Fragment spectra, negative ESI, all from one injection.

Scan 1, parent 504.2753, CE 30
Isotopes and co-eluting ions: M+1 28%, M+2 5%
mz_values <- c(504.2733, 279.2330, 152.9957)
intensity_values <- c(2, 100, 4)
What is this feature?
C24H43NO8P-; most likely C24H44NO8P as [M-H]-. No structure assigned. Likely class: Glycerophospholipids. tR 112 s.
Annotated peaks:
504.2733: C24H43NO8P- precursor
279.2330: C18H31O2-
Candidates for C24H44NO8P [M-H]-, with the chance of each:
CCCCCC=CCC=CCCCCCCCC(=O)OCC(O)COP(=O)(O)OCCNC=O (in silico): 13%
CCCCC=CCC=CCCCCCCCC(=O)NCCOP(=O)(O)OCC(O)COC(C)=O: 9%
not listed: 78%

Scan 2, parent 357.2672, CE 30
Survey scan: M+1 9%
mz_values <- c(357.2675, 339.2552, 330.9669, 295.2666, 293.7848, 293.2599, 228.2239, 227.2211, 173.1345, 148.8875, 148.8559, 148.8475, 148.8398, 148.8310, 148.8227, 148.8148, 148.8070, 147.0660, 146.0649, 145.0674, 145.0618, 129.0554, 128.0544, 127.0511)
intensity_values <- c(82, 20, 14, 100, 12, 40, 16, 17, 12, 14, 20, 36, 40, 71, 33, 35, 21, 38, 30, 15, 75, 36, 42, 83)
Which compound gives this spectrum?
Tentative composition C19H35N2O4-. What was isolated is the M+2 isotope of that ion. tR 116 s.

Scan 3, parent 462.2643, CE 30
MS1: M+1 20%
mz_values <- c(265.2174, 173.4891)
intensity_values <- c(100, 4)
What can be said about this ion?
Probably LPE 17:2, C22H42NO7P, as [M-H]-. tR 113 s.
Annotated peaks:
265.2174: C17H29O2-

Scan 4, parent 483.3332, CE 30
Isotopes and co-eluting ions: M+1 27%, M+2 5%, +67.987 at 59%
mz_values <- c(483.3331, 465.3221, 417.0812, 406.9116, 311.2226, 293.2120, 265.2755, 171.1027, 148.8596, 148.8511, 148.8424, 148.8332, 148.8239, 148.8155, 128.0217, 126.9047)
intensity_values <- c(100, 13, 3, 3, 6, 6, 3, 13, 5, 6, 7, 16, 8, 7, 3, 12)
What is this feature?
Tentative composition C27H47O7-. tR 114 s.

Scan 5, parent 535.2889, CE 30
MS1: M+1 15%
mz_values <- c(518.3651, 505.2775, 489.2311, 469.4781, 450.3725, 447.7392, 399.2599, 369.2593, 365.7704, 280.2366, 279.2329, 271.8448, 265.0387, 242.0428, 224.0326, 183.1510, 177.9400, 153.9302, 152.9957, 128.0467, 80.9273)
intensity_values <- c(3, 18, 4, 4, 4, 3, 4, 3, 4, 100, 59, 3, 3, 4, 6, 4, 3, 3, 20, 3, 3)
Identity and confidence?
Tentative composition C25H45NO9P-. What was isolated is the M+1 isotope of that ion. tR 113 s.

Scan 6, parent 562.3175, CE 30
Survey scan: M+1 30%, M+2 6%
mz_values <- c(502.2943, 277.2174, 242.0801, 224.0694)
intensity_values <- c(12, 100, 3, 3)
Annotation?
C27H49NO9P-; most likely C26H48NO7P as [M+HCOO]-. No structure assigned. Likely class: Glycerophospholipids. tR 110 s.
Annotated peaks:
502.2943: C25H45NO7P- loss of C2H4O2
277.2174: C18H29O2-

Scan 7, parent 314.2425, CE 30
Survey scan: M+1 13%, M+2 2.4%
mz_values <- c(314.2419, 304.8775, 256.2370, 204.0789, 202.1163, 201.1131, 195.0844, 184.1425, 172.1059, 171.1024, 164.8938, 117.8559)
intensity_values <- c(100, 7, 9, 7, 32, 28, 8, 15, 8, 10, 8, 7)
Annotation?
The ion is C18H33O4-. What was isolated is the M+1 isotope of that ion. tR 115 s.

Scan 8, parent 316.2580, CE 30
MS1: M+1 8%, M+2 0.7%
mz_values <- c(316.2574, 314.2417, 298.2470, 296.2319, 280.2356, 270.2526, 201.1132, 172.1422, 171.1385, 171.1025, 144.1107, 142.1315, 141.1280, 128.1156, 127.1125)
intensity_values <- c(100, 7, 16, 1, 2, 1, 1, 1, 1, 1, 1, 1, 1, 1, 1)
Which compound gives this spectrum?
The ion is C18H35O4-. What was isolated is the M+1 isotope of that ion. tR 111 s.

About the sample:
Species: Helicoverpa armigera
Mass spectrometer: Thermo Fusion Tribrid Orbitrap
This injection: material: whole larvae; treatment: artificial diet with rCanPI-7 protease inhibitor; medium: artificial diet; time: late response (48 h); method: negative mode; chromatography: Reversed phase; ACQUITY UPLC HSS T3 (100 x 2.1mm,1.8um)
Title: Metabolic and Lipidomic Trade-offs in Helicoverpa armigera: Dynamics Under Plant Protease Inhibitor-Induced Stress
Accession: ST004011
